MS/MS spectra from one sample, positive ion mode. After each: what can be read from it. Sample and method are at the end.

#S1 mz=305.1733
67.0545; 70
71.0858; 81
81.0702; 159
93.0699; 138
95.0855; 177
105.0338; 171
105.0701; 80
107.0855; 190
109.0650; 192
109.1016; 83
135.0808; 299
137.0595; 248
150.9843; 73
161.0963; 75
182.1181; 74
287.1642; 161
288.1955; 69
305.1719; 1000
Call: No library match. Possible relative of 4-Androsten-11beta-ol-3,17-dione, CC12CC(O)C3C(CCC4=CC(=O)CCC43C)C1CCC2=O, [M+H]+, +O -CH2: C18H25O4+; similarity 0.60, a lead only. Formula candidates: C18H25O4+ (score 0.79, explains 88%); C13H26ClN4O2+ (score 0.16, explains 92%). Assuming C18H25O4+: main product ions: 287.1642 C18H23O3+, 161.0963 C11H13O+, 137.0595 C8H9O2+, 135.0808 C9H11O+, 109.1016 C8H13+, 109.0650 C7H9O+, 107.0855 C8H11+, 105.0701 C8H9+, 105.0338 C7H5O+, 95.0855 C7H11+, 93.0699 C7H9+, 81.0702 C6H9+, 71.0858 C5H11+, 67.0545 C5H7+. Neutral losses: H2O to 287.1642. Retention 4.8 min.

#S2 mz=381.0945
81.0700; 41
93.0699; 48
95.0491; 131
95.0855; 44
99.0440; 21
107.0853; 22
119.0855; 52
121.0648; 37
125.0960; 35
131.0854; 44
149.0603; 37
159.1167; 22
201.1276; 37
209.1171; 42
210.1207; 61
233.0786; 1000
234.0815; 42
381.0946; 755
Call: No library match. Formula candidates: C14H22O10P+ (score 0.57, explains 95%); C19H18NaO7+ (score 0.26, explains 90%). Assuming C14H22O10P+: fragments: 233.0786 C6H18O7P+, 209.1171 C12H17O3+, 131.0854 C10H11+, 119.0855 C9H11+, 95.0855 C7H11+, 95.0491 C6H7O+, 93.0699 C7H9+, 81.0700 C6H9+. Retention 4.8 min.

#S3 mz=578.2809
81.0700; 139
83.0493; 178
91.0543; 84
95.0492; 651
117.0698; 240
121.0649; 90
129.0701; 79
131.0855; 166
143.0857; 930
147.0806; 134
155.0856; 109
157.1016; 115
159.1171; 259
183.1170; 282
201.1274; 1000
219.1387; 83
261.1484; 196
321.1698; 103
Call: Likely formula C26H40O13 ([M+NH4]+, ion C26H44NO13+). Confidence 0.88. Retention 4.8 min.
Fragment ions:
  m/z 321.1698 C18H25O5+
  m/z 261.1484 C16H21O3+
  m/z 219.1387 C14H19O2+
  m/z 201.1274 C14H17O+
  m/z 183.1170 C14H15+
  m/z 159.1171 C12H15+
  m/z 157.1016 C12H13+
  m/z 155.0856 C12H11+
  m/z 147.0806 C10H11O+
  m/z 143.0857 C11H11+
  m/z 131.0855 C10H11+
  m/z 129.0701 C10H9+
  m/z 121.0649 C8H9O+
  m/z 117.0698 C9H9+
  m/z 95.0492 C6H7O+
  m/z 91.0543 C7H7+
  m/z 83.0493 C5H7O+
  m/z 81.0700 C6H9+

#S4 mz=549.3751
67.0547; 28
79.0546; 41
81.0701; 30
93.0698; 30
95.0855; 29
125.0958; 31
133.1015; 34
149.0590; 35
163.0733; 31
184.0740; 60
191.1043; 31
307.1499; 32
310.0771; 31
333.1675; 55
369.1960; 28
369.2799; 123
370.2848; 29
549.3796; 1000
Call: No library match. Formula: undetermined. By mass alone: 133.1015 C10H13+, 95.0855 C7H11+, 93.0698 C7H9+, 81.0701 C6H9+, 79.0546 C6H7+, 67.0547 C5H7+. Retention 4.8 min.

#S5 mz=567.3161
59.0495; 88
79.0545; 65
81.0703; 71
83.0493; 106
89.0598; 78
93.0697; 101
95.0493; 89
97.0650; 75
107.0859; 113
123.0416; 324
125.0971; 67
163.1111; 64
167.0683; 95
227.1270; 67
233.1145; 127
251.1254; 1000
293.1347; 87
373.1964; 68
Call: Best ion formula, uncertain: C28H48NaO10+. Confidence 0.51. Retention 4.8 min.
Fragment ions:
  m/z 251.1254 C12H20NaO4+
  m/z 233.1145 C12H18NaO3+
  m/z 227.1270 C12H19O4+
  m/z 167.0683 C7H12NaO3+
  m/z 163.1111 C11H15O+
  m/z 125.0971 C8H13O+
  m/z 123.0416 C5H8NaO2+
  m/z 107.0859 C8H11+
  m/z 97.0650 C6H9O+
  m/z 95.0493 C6H7O+
  m/z 93.0697 C7H9+
  m/z 89.0598 C4H9O2+
  m/z 83.0493 C5H7O+
  m/z 81.0703 C6H9+
  m/z 79.0545 C6H7+
  m/z 59.0495 C3H7O+

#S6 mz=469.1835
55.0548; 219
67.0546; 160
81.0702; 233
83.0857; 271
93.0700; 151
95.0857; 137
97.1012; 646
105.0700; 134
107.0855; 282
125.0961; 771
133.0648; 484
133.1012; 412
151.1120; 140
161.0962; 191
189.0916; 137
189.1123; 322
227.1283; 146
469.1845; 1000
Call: Best ion formula, uncertain: C24H30NaO8+. A better scan would help confirm this. Confidence 0.82. Retention 4.8 min.
Fragment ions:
  m/z 469.1845 precursor
  m/z 227.1283 C12H19O4+
  m/z 189.1123 C9H17O4+
  m/z 189.0916 C12H13O2+
  m/z 161.0962 C11H13O+
  m/z 151.1120 C10H15O+
  m/z 133.1012 C10H13+
  m/z 133.0648 C9H9O+
  m/z 125.0961 C8H13O+
  m/z 107.0855 C8H11+
  m/z 105.0700 C8H9+
  m/z 97.1012 C7H13+
  m/z 95.0857 C7H11+
  m/z 93.0700 C7H9+
  m/z 83.0857 C6H11+
  m/z 81.0702 C6H9+
  m/z 67.0546 C5H7+
  m/z 55.0548 C4H7+

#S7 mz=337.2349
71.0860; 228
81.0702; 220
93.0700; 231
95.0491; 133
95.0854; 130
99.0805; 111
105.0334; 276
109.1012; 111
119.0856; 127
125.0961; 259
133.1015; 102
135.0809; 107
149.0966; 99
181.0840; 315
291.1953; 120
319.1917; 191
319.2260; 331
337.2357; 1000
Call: Best ion formula, uncertain: C18H34NaO4+. The call may need more than this one scan. Confidence 0.62. Retention 4.8 min.
Fragment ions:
  m/z 337.2357 precursor
  m/z 319.2260 C18H32NaO3+ (H2O lost)
  m/z 181.0840 C8H14NaO3+
  m/z 149.0966 C10H13O+
  m/z 135.0809 C9H11O+
  m/z 133.1015 C10H13+
  m/z 125.0961 C8H13O+
  m/z 119.0856 C9H11+
  m/z 109.1012 C8H13+
  m/z 105.0334 C7H5O+
  m/z 99.0805 C6H11O+
  m/z 95.0854 C7H11+
  m/z 95.0491 C6H7O+
  m/z 93.0700 C7H9+
  m/z 81.0702 C6H9+
  m/z 71.0860 C5H11+

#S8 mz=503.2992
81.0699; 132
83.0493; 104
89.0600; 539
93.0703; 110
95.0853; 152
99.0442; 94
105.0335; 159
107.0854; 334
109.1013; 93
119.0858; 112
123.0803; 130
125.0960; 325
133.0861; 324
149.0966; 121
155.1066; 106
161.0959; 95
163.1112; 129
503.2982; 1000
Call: Best ion formula, uncertain: C29H43O7+. Confidence 0.60. Retention 4.9 min.
Fragment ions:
  m/z 503.2982 precursor
  m/z 163.1112 C11H15O+
  m/z 161.0959 C11H13O+
  m/z 155.1066 C9H15O2+
  m/z 149.0966 C10H13O+
  m/z 125.0960 C8H13O+
  m/z 123.0803 C8H11O+
  m/z 119.0858 C9H11+
  m/z 109.1013 C8H13+
  m/z 107.0854 C8H11+
  m/z 105.0335 C7H5O+
  m/z 99.0442 C5H7O2+
  m/z 95.0853 C7H11+
  m/z 93.0703 C7H9+
  m/z 83.0493 C5H7O+
  m/z 81.0699 C6H9+

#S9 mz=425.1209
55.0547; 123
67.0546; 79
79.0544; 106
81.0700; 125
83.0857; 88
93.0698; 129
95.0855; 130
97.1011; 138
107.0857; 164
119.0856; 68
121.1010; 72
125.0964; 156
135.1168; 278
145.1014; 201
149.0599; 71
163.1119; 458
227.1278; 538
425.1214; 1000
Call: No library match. Formula candidates: C16H26O11P+ (score 0.39, explains 100%); C23H21O8+ (score 0.17, explains 100%); C21H22NaO8+ (score 0.11, explains 100%). By mass alone: 163.1119 C11H15O+, 145.1014 C11H13+, 135.1168 C10H15+, 125.0964 C8H13O+, 121.1010 C9H13+, 119.0856 C9H11+, 107.0857 C8H11+, 97.1011 C7H13+, 95.0855 C7H11+, 93.0698 C7H9+, 83.0857 C6H11+, 81.0700 C6H9+, 79.0544 C6H7+, 67.0546 C5H7+, 55.0547 C4H7+. Retention 4.9 min.

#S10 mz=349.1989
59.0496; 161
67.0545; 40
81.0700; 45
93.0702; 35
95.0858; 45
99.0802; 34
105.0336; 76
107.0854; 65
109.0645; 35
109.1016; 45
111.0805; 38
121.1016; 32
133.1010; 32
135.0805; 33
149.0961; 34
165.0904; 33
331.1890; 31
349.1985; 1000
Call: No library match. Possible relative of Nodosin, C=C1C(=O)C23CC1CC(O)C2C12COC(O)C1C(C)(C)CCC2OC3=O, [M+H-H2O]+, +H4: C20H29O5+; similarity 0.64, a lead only. Formula candidates: C18H30NaO5+ (score 0.23, explains 100%). Neutral losses: H2O to 331.1890. By mass alone: 149.0961 C10H13O+, 135.0805 C9H11O+, 133.1010 C10H13+, 121.1016 C9H13+, 111.0805 C7H11O+, 109.1016 C8H13+, 107.0854 C8H11+, 95.0858 C7H11+, 93.0702 C7H9+, 81.0700 C6H9+, 67.0545 C5H7+, 59.0496 C3H7O+. Retention 4.9 min.

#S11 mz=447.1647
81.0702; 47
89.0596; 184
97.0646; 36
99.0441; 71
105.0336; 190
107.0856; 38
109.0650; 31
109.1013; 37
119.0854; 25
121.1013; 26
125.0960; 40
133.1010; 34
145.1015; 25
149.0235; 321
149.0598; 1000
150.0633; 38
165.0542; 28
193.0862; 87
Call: Best ion formula, uncertain: C23H27O9+. Confidence 0.60. Retention 4.9 min.
Fragment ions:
  m/z 193.0862 C11H13O3+
  m/z 149.0598 C9H9O2+
  m/z 149.0235 C8H5O3+
  m/z 105.0336 C7H5O+
  m/z 99.0441 C5H7O2+
  m/z 89.0596 C4H9O2+
  m/z 81.0702 C6H9+

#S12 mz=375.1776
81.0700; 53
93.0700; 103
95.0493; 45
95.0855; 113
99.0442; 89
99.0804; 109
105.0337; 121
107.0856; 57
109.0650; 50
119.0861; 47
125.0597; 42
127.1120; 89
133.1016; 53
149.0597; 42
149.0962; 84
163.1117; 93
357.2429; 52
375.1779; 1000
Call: Likely formula C19H28O6 ([M+Na]+, ion C19H28NaO6+). A better scan would help confirm this. Confidence 0.85. Retention 4.9 min.
Fragment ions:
  m/z 375.1779 precursor
  m/z 163.1117 C11H15O+
  m/z 149.0962 C10H13O+
  m/z 149.0597 C9H9O2+
  m/z 133.1016 C10H13+
  m/z 127.1120 C8H15O+
  m/z 125.0597 C7H9O2+
  m/z 119.0861 C9H11+
  m/z 109.0650 C7H9O+
  m/z 107.0856 C8H11+
  m/z 105.0337 C7H5O+
  m/z 99.0804 C6H11O+
  m/z 99.0442 C5H7O2+
  m/z 95.0855 C7H11+
  m/z 95.0493 C6H7O+
  m/z 93.0700 C7H9+
  m/z 81.0700 C6H9+

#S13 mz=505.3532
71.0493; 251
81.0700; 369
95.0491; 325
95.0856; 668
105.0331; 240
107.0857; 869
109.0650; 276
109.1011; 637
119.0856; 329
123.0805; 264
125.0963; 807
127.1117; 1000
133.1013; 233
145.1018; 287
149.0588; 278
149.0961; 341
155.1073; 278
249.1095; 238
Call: Likely formula C30H48O6 ([M+H]+, ion C30H49O6+). A better scan would help confirm this. Confidence 0.83. Retention 4.9 min.
Fragment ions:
  m/z 155.1073 C9H15O2+
  m/z 149.0961 C10H13O+
  m/z 145.1018 C11H13+
  m/z 133.1013 C10H13+
  m/z 127.1117 C8H15O+
  m/z 125.0963 C8H13O+
  m/z 123.0805 C8H11O+
  m/z 119.0856 C9H11+
  m/z 109.1011 C8H13+
  m/z 109.0650 C7H9O+
  m/z 107.0857 C8H11+
  m/z 105.0331 C7H5O+
  m/z 95.0856 C7H11+
  m/z 95.0491 C6H7O+
  m/z 81.0700 C6H9+
  m/z 71.0493 C4H7O+

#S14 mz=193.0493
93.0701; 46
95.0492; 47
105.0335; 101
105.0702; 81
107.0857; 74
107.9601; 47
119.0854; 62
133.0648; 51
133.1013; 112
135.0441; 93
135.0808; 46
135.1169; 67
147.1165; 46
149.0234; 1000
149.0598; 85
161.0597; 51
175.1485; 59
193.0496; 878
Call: Ion formula C10H9O4+; adduct and structure open. A better scan would help confirm this. Confidence 0.96. Retention 4.9 min.
Fragment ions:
  m/z 193.0496 precursor
  m/z 149.0598 C9H9O2+ (CO2 lost)
  m/z 149.0234 C8H5O3+ (C2H4O lost)
  m/z 135.0441 C8H7O2+ (C2H2O2 lost)
  m/z 105.0702 C8H9+ (C2O4 lost)
  m/z 105.0335 C7H5O+ (C3H4O3 lost)
  m/z 95.0492 C6H7O+ (C4H2O3 lost)
  m/z 93.0701 C7H9+ (C3O4 lost)
Possible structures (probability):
  4-[(2-hydroxyethoxy)carbonyl]benzoic acid, O=C(O)c1ccc(C(=O)OCCO)cc1 as [M+H-H2O]+: 0.12
  3,6-dioxabicyclo[6.2.2]dodeca-1(10),8,11-triene-2,7-dione, O=C1OCCOC(=O)c2ccc1cc2 as [M+H]+: 0.06
  none of these: 0.82

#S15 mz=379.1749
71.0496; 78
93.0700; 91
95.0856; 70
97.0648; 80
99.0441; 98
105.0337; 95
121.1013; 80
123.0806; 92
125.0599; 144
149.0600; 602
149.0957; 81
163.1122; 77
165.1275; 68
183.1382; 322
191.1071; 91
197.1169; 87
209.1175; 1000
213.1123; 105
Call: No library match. Formula candidates: C20H27O7+ (score 0.85, explains 100%). The first would be C20H26O7 as [M+H]+. Assuming C20H27O7+: peaks explained: 213.1123 C11H17O4+, 209.1175 C12H17O3+, 197.1169 C11H17O3+, 191.1071 C12H15O2+, 183.1382 C11H19O2+, 165.1275 C11H17O+, 163.1122 C11H15O+, 149.0957 C10H13O+, 149.0600 C9H9O2+, 125.0599 C7H9O2+, 123.0806 C8H11O+, 121.1013 C9H13+, 105.0337 C7H5O+, 99.0441 C5H7O2+, 97.0648 C6H9O+, 95.0856 C7H11+, 93.0700 C7H9+, 71.0496 C4H7O+. Retention 4.9 min.

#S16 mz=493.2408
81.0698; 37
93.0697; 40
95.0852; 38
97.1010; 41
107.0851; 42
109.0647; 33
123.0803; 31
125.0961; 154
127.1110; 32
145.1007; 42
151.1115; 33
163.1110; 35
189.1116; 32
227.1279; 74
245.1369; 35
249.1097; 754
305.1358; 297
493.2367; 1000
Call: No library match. Formula candidates: C24H38NaO9+ (score 0.16, explains 93%). By mass alone: 145.1007 C11H13+, 125.0961 C8H13O+, 107.0851 C8H11+, 97.1010 C7H13+, 95.0852 C7H11+, 93.0697 C7H9+. Retention 5.0 min.

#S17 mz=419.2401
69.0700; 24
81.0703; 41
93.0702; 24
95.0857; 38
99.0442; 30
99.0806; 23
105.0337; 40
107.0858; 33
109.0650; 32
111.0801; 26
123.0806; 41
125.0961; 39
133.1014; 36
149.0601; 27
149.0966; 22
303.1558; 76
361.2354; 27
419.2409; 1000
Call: Best ion formula, uncertain: C22H36NaO6+. Confidence 0.58. Retention 5.0 min.
Fragment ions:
  m/z 419.2409 precursor
  m/z 361.2354 C20H34NaO4+ (C2H2O2 lost)
  m/z 303.1558 C16H24NaO4+
  m/z 149.0966 C10H13O+
  m/z 149.0601 C9H9O2+
  m/z 133.1014 C10H13+
  m/z 125.0961 C8H13O+
  m/z 123.0806 C8H11O+
  m/z 111.0801 C7H11O+
  m/z 109.0650 C7H9O+
  m/z 107.0858 C8H11+
  m/z 105.0337 C7H5O+
  m/z 99.0806 C6H11O+
  m/z 99.0442 C5H7O2+
  m/z 95.0857 C7H11+
  m/z 93.0702 C7H9+
  m/z 81.0703 C6H9+
  m/z 69.0700 C5H9+

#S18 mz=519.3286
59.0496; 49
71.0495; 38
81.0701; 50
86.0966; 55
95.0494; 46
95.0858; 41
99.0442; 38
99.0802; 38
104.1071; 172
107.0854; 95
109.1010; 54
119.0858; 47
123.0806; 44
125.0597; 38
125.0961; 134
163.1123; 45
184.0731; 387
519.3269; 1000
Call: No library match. Formula: undetermined. By mass alone: 163.1123 C11H15O+, 125.0961 C8H13O+, 125.0597 C7H9O2+, 123.0806 C8H11O+, 119.0858 C9H11+, 109.1010 C8H13+, 107.0854 C8H11+, 104.1071 C5H14NO+, 99.0442 C5H7O2+, 95.0858 C7H11+, 95.0494 C6H7O+, 86.0966 C5H12N+, 81.0701 C6H9+, 71.0495 C4H7O+, 59.0496 C3H7O+. Retention 5.0 min.

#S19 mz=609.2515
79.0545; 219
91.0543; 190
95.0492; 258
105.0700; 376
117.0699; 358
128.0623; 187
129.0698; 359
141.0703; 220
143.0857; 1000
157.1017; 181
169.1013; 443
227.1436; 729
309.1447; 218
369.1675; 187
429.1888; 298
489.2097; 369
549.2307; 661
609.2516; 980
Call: Likely formula C28H42O13 ([M+Na]+, ion C28H42NaO13+). Confidence 0.85. Retention 5.0 min.
Fragment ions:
  m/z 609.2516 precursor
  m/z 549.2307 C26H38NaO11+ (C2H4O2 lost)
  m/z 489.2097 C24H34NaO9+
  m/z 429.1888 C22H30NaO7+
  m/z 369.1675 C20H26NaO5+
  m/z 227.1436 C16H19O+
  m/z 169.1013 C13H13+
  m/z 157.1017 C12H13+
  m/z 143.0857 C11H11+
  m/z 141.0703 C11H9+
  m/z 129.0698 C10H9+
  m/z 128.0623 C10H8+•
  m/z 117.0699 C9H9+
  m/z 105.0700 C8H9+
  m/z 95.0492 C6H7O+
  m/z 91.0543 C7H7+
  m/z 79.0545 C6H7+

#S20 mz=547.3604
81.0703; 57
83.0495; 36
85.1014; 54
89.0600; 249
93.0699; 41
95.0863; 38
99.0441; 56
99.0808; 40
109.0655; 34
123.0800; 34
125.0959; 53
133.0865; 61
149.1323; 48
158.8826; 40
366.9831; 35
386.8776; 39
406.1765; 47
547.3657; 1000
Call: Best ion formula, uncertain: C32H51O7+. A better scan would help confirm this. Confidence 0.61. Retention 5.0 min.
Fragment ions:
  m/z 547.3657 precursor
  m/z 149.1323 C11H17+
  m/z 125.0959 C8H13O+
  m/z 123.0800 C8H11O+
  m/z 109.0655 C7H9O+
  m/z 99.0808 C6H11O+
  m/z 99.0441 C5H7O2+
  m/z 95.0863 C7H11+
  m/z 93.0699 C7H9+
  m/z 85.1014 C6H13+
  m/z 83.0495 C5H7O+
  m/z 81.0703 C6H9+
Possible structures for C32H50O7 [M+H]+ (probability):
  CC(=O)OC(CC(C)C1=C2CC(O)C3C4(C)CCC(=O)C(C)(C)C4CCC3(C)C2(C)CC1OO)C1OC1(C)C: 0.11
  none of these: 0.89

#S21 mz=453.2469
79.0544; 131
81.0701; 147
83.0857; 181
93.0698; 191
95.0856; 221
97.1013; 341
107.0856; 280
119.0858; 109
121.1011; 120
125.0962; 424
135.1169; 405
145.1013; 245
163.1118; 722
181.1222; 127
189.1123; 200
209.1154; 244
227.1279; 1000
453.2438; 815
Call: Best ion formula, uncertain: C22H38NaO8+. This ion alone may not settle the call. Confidence 0.86. Retention 5.0 min.
Fragment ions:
  m/z 453.2438 precursor
  m/z 227.1279 C12H19O4+
  m/z 209.1154 C10H18NaO3+
  m/z 189.1123 C9H17O4+
  m/z 181.1222 C11H17O2+
  m/z 163.1118 C11H15O+
  m/z 145.1013 C11H13+
  m/z 135.1169 C10H15+
  m/z 125.0962 C8H13O+
  m/z 121.1011 C9H13+
  m/z 119.0858 C9H11+
  m/z 107.0856 C8H11+
  m/z 97.1013 C7H13+
  m/z 95.0856 C7H11+
  m/z 93.0698 C7H9+
  m/z 83.0857 C6H11+
  m/z 81.0701 C6H9+
  m/z 79.0544 C6H7+

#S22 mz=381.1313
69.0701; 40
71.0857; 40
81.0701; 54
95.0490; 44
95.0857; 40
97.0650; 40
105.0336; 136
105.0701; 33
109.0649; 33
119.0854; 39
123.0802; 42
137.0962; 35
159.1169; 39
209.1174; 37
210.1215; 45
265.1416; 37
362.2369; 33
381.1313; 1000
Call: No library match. Formula candidates: C16H22N4O5P+ (score 0.22, explains 91%). By mass alone: 159.1169 C12H15+, 137.0962 C9H13O+, 119.0854 C9H11+, 109.0649 C7H9O+, 105.0701 C8H9+, 97.0650 C6H9O+, 95.0857 C7H11+, 95.0490 C6H7O+, 81.0701 C6H9+, 71.0857 C5H11+, 69.0701 C5H9+. Retention 5.0 min.

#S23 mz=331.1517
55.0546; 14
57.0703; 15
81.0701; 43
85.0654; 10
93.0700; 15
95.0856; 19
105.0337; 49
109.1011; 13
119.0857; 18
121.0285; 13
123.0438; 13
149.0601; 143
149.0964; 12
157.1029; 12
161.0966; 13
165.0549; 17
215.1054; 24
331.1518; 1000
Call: Likely formula C17H24O5 ([M+Na]+, ion C17H24NaO5+). Confidence 0.76. Retention 5.0 min.
Fragment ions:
  m/z 331.1518 precursor
  m/z 215.1054 C12H16NaO2+
  m/z 165.0549 C9H9O3+
  m/z 161.0966 C11H13O+
  m/z 149.0964 C10H13O+
  m/z 149.0601 C9H9O2+
  m/z 123.0438 C7H7O2+
  m/z 121.0285 C7H5O2+
  m/z 119.0857 C9H11+
  m/z 109.1011 C8H13+
  m/z 105.0337 C7H5O+
  m/z 95.0856 C7H11+
  m/z 93.0700 C7H9+
  m/z 85.0654 C5H9O+
  m/z 81.0701 C6H9+
  m/z 57.0703 C4H9+
  m/z 55.0546 C4H7+

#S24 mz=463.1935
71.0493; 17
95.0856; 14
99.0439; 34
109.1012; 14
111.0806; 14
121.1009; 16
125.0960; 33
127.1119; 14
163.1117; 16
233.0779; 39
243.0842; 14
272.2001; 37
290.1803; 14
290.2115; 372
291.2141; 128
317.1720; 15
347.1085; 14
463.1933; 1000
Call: Best ion formula, uncertain: C22H32NaO9+. A better scan would help confirm this. Retention 5.0 min.

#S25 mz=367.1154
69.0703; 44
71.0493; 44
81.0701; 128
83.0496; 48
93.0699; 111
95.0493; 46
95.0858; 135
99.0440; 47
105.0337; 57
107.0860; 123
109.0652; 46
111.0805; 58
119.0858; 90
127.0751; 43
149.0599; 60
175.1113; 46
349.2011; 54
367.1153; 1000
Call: Best ion formula, uncertain: C19H20NaO6+. Confidence 0.64. Retention 5.0 min.
Fragment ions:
  m/z 367.1153 precursor
  m/z 175.1113 C12H15O+
  m/z 149.0599 C9H9O2+
  m/z 127.0751 C7H11O2+
  m/z 119.0858 C9H11+
  m/z 111.0805 C7H11O+
  m/z 109.0652 C7H9O+
  m/z 107.0860 C8H11+
  m/z 105.0337 C7H5O+
  m/z 99.0440 C5H7O2+
  m/z 95.0858 C7H11+
  m/z 95.0493 C6H7O+
  m/z 93.0699 C7H9+
  m/z 83.0496 C5H7O+
  m/z 81.0701 C6H9+
  m/z 71.0493 C4H7O+
  m/z 69.0703 C5H9+

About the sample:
Instrument: Q Exactive
Run type: blank
Method: C18 RP-UHPLC Q Exactive positive
Title: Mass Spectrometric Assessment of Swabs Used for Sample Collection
Tags: Swab, metabolomics, GNPS, feces
